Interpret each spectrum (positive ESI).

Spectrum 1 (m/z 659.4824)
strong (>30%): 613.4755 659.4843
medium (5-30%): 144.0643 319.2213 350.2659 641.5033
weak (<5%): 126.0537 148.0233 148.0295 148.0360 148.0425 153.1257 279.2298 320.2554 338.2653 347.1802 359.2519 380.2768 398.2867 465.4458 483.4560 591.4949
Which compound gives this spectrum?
Mass differences fit CH2O2 to 613.4755. Fragments with one fitting formula: 144.0643 C6H10NO3+, 126.0537 C6H8NO2+. No confident formula. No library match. RT 12.3 min.

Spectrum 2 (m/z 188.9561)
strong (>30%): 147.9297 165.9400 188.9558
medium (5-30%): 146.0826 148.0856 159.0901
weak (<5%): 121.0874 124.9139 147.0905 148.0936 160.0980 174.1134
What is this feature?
No confident formula. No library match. RT 12.4 min.

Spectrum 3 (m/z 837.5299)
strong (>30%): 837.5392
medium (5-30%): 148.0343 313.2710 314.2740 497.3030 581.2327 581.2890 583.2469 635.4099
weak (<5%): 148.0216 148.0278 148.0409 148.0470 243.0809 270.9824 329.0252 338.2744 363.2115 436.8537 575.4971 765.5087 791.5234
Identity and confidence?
Mass differences fit CH2O2 to 791.5234. No confident formula. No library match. RT 12.2 min.

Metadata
MS platform: Orbitrap Fusion
Preparation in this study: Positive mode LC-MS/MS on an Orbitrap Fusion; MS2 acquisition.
Method: positive mode, MS2, Orbitrap Fusion
Title: DOM Interlab-LCMS 2021 - lab20
Repository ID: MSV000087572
